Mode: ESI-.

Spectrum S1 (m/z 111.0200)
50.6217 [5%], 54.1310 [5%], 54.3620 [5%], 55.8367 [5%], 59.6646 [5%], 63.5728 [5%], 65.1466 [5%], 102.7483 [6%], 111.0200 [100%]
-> Ion formula C4H3N2O2-; adduct and structure open. A better scan would help confirm this. It comes off at 1.6 min. Energy setting: 40.

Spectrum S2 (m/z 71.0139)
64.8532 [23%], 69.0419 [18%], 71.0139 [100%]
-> Ion formula C3H3O2-; adduct and structure open. This ion alone may not settle the call. It comes off at 1.6 min. Energy setting: 40.

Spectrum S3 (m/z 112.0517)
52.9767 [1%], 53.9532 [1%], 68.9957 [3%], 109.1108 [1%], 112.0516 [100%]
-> Best ion formula, uncertain: C4H6N3O-. It comes off at 1.0 min. Energy setting: 40.

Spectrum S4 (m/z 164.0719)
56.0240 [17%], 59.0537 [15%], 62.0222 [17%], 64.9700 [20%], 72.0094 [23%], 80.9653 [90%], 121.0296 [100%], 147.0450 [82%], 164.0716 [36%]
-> Neutral losses: NH3 to 147.0450. Likely formula C9H11NO2 ([M-H]-, ion C9H10NO2-). A better scan would help confirm this. It comes off at 0.9 min. Energy setting: 40.

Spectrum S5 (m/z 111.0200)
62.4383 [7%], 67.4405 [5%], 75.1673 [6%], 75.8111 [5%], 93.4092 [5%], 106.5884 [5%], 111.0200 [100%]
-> Ion formula C4H3N2O2-; adduct and structure open. A better scan would help confirm this. It comes off at 1.4 min. Energy setting: 40.

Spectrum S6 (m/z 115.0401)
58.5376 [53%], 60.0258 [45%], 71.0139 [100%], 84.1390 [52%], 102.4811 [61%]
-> Ion formula C5H7O3-; adduct and structure open. A better scan would help confirm this. The spectrum may be mixed. It comes off at 1.6 min. Energy setting: 40.

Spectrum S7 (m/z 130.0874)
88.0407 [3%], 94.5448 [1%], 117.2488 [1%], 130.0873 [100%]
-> Neutral losses: C3H6 to 88.0407. Ion formula C6H12NO2-; adduct and structure open. A better scan would help confirm this. It comes off at 1.7 min. Energy setting: 40.

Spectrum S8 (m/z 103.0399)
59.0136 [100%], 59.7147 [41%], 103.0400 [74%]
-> Ion formula C4H7O3-; adduct and structure open. A better scan would help confirm this. It comes off at 1.3 min. Energy setting: 40.

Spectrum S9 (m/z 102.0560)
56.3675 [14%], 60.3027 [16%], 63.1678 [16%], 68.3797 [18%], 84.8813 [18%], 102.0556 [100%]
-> Best ion formula, uncertain: C4H8NO2-. A better scan would help confirm this. It comes off at 1.6 min. Energy setting: 40.

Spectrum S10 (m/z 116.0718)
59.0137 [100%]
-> Ion formula C5H10NO2-; adduct and structure open. It comes off at 0.9 min. Energy setting: 40.

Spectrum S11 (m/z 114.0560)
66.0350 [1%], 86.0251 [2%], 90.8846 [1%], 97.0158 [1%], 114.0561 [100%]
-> Neutral losses: C2H4 to 86.0251. Likely formula C5H9NO2 ([M-H]-, ion C5H8NO2-). It comes off at 1.6 min. Energy setting: 40.

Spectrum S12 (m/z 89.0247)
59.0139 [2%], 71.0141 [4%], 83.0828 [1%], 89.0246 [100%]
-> Neutral losses: H2O to 71.0141, CH2O to 59.0139. Best ion formula, uncertain: C3H5O3-. It comes off at 1.5 min. Energy setting: 40.
Possible structures for C3H6O3 [M-H]- (probability): 28% 2-(hydroxymethyl)oxiran-2-ol, OCC1(O)CO1; 13% Dihydroxyacetone, O=C(CO)CO; 6% Glyceraldehyde, O=CC(O)CO; 53% something else

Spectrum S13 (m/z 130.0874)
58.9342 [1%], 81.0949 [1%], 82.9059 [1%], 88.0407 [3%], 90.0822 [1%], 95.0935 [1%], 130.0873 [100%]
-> Neutral losses: C3H6 to 88.0407. Ion formula C6H12NO2-; adduct and structure open. It comes off at 1.2 min. Energy setting: 40.

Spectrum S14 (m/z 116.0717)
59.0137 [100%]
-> Ion formula C5H10NO2-; adduct and structure open. It comes off at 1.6 min. Energy setting: 40.

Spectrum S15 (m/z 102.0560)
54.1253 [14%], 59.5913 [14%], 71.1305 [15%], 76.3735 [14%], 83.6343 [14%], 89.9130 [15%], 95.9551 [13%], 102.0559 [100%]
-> Ion formula C4H8NO2-; adduct and structure open. A better scan would help confirm this. The spectrum may be mixed. It comes off at 0.9 min. Energy setting: 40.

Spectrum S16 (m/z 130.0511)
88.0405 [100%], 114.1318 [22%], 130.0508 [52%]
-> Neutral losses: C2H2O to 88.0405. Ion formula C5H8NO3-; adduct and structure open. A better scan would help confirm this. The spectrum may be mixed. It comes off at 1.1 min. Energy setting: 40.

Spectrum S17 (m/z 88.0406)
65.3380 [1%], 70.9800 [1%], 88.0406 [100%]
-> Best ion formula, uncertain: C3H6NO2-. May be an in-source fragment. It comes off at 1.5 min. Energy setting: 40.

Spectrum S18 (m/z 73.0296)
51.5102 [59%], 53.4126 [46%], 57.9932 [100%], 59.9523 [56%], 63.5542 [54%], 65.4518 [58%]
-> Ion formula C3H5O2-; adduct and structure open. May be an in-source fragment. Some main peaks are unassigned, so the spectrum may be mixed. It comes off at 1.6 min. Energy setting: 40.

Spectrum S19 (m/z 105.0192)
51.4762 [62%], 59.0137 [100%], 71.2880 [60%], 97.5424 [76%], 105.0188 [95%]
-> Neutral losses: CH2O2 to 59.0137. Ion formula C3H5O4-; adduct and structure open. A better scan would help confirm this. It comes off at 1.0 min. Energy setting: 40.

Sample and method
Sample origin: Homo sapiens
Acquired on: Thermo Q Exactive Plus Orbitrap
Study design: Metabolomics of myeloid cells isolated from glioblastoma patients, comparing tumor-infiltrating cells with peripheral blood cells. The study examines the creatine pathway in tumor-associated myeloid cells.
Clinical group: glioblastoma
Material: peripheral blood myeloid cells
This injection: chromatography: HILIC; Water''s Xbridge amide (100 x 3mm, 3.5 um); treatment: PBMC
Title: Title: Myeloid cell-derived creatine in the hypoxic niche promotes glioblastoma growth
